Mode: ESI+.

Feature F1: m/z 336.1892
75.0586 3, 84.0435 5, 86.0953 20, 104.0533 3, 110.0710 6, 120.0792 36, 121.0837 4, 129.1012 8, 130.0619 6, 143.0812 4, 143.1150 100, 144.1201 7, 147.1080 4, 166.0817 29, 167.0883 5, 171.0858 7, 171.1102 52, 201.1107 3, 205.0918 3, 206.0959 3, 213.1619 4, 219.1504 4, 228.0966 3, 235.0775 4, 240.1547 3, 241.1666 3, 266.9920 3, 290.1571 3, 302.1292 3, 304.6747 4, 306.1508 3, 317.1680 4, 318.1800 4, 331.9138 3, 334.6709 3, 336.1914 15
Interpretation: Ion C17H26N3O4+, likely [M+H]+ of C17H25N3O4; structure open. Much of the strong signal is not assigned to this ion. tR 2.8 min.

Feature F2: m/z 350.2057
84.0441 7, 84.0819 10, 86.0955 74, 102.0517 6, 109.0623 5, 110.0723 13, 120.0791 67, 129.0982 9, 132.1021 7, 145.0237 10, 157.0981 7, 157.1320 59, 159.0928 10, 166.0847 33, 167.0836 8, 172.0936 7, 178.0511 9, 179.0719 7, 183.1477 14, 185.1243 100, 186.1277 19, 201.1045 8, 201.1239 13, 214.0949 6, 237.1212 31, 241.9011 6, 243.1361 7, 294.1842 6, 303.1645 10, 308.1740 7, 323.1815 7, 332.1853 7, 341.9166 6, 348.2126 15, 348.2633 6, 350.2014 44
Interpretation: The ion is C18H28N3O4+. A better scan would help confirm this. Estimated probability 0.98. tR 2.8 min.
Fragment ions: 84.0441: C4H6NO+; 84.0819: C5H10N+; 86.0955: C5H12N+; 109.0623: C2H9N2O3+; 120.0791: C8H10N+; 132.1021: C6H14NO2+; 145.0237: C4H5N2O4+; 157.0981: C7H13N2O2+; 157.1320: C8H17N2O+; 159.0928: C10H11N2+; 166.0847: C9H12NO2+; 167.0836: C13H11+; 178.0511: C9H8NO3+; 179.0719: C10H11O3+; 183.1477: C10H19N2O+; 201.1239: C9H17N2O3+; 237.1212: C12H17N2O3+

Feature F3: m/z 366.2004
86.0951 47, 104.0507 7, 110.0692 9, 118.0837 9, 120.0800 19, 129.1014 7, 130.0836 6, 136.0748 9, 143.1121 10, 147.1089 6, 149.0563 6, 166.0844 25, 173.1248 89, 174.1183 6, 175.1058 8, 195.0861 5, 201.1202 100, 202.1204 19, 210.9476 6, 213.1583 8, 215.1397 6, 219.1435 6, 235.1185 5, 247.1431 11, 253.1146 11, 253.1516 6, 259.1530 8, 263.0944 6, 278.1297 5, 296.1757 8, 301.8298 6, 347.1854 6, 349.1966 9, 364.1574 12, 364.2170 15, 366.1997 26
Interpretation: Best ion formula, uncertain: C18H28N3O5+. A better scan would help confirm this. Much of the strong signal is not assigned to this ion. tR 2.8 min.

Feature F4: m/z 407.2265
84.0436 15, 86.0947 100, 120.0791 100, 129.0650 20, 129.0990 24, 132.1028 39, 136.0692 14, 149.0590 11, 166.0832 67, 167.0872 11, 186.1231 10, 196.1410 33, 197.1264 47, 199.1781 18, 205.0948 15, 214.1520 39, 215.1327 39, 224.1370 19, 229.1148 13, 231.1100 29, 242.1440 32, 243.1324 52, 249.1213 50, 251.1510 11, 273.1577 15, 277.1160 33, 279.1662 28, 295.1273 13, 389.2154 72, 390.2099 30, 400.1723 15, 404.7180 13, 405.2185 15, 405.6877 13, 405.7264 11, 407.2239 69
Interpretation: Tentatively Gln-Leu-Phe, CC(C)CC(NC(=O)C(N)CCC(N)=O)C(=O)NC(Cc1ccccc1)C(=O)O or a related isomer (C20H30N4O5, [M+H]+). Estimated probability 0.52. tR 2.8 min.
Fragment ions: 84.0436: C4H6NO+; 86.0947: C5H12N+; 120.0791: C8H10N+; 129.0650: C5H9N2O2+; 132.1028: C6H14NO2+; 149.0590: C9H9O2+; 186.1231: C8H16N3O2+; 243.1324: C11H19N2O4+; 251.1510: C12H19N4O2+; 277.1160: C14H17N2O4+; 279.1662: C10H23N4O5+; 295.1273: C14H19N2O5+; 389.2154: C20H29N4O4+ (H2O lost); 407.2239: precursor

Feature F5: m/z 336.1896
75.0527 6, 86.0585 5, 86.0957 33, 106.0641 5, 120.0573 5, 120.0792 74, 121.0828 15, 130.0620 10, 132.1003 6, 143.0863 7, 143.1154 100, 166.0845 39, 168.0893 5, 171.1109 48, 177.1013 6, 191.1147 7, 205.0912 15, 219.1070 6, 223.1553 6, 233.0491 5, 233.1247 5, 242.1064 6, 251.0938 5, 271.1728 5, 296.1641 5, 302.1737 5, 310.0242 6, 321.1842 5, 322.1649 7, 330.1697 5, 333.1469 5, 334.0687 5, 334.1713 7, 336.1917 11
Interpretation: Ion C17H26N3O4+, likely [M+H]+ of C17H25N3O4; structure open. A better scan would help confirm this. Estimated probability 0.82. tR 2.8 min.
Fragment ions: 86.0585: C4H8NO+; 86.0957: C5H12N+; 106.0641: C7H8N+; 120.0792: C8H10N+; 130.0620: C4H8N3O2+; 132.1003: C6H14NO2+; 143.0863: C11H11+; 166.0845: C9H12NO2+; 171.1109: C8H15N2O2+; 177.1013: C10H13N2O+; 336.1917: precursor

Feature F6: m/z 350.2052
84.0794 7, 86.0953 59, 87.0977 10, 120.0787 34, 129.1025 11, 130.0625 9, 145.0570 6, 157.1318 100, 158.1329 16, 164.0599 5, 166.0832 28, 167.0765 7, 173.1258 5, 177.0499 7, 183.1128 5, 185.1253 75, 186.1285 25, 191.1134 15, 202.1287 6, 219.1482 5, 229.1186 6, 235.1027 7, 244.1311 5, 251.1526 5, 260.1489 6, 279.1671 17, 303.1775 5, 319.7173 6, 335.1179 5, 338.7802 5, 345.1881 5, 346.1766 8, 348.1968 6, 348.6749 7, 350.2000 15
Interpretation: Tentatively Ala-Leu-Phe, CC(C)CC(NC(=O)C(C)N)C(=O)NC(Cc1ccccc1)C(=O)O or a related isomer (C18H27N3O4, [M+H]+). Class: Polypeptides. Estimated probability 0.52. tR 2.8 min.
Ranked candidates for C18H27N3O4 [M+H]+: Ala-Leu-Phe, CC(C)CC(NC(=O)C(C)N)C(=O)NC(Cc1ccccc1)C(=O)O: 0.40; Ala-Ile-Phe, CCC(C)C(NC(=O)C(C)N)C(=O)NC(Cc1ccccc1)C(=O)O: 0.04; Ala-Phe-Leu, CC(C)CC(NC(=O)C(Cc1ccccc1)NC(=O)C(C)N)C(=O)O: 0.03; other: 0.53
Fragment ions: 84.0794: C5H10N+; 86.0953: C5H12N+; 129.1025: C6H13N2O+; 157.1318: C8H17N2O+; 166.0832: C4H12N3O4+; 183.1128: C9H15N2O2+; 219.1482: C13H19N2O+; 229.1186: C10H17N2O4+; 251.1526: C17H19N2+ (CH9NO4 lost); 279.1671: C15H23N2O3+ (C3H5NO lost)

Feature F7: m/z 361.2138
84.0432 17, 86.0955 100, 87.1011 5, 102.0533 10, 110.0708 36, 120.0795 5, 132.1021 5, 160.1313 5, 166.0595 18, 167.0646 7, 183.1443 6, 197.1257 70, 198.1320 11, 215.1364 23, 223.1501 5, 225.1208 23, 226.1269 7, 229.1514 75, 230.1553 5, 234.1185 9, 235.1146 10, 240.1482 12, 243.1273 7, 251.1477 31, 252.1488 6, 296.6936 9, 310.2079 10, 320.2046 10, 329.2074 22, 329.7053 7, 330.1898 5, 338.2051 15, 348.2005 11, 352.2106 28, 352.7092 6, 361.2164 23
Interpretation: Small ions: 102.0533 C4H8NO2+, 86.0955 C5H12N+. Often a marker: 86.0955 (leucine or isoleucine immonium); isomers are possible. No formula scored well. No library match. tR 2.8 min.

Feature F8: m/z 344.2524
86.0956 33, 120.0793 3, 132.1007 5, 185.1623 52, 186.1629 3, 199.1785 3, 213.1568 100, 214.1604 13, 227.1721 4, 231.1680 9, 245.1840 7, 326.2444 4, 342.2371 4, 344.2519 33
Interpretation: The ion is C17H34N3O4+. Much of the strong signal is not assigned to this ion. tR 2.8 min.

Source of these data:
Sample origin: Mus musculus
Acquired on: maXis
Preparation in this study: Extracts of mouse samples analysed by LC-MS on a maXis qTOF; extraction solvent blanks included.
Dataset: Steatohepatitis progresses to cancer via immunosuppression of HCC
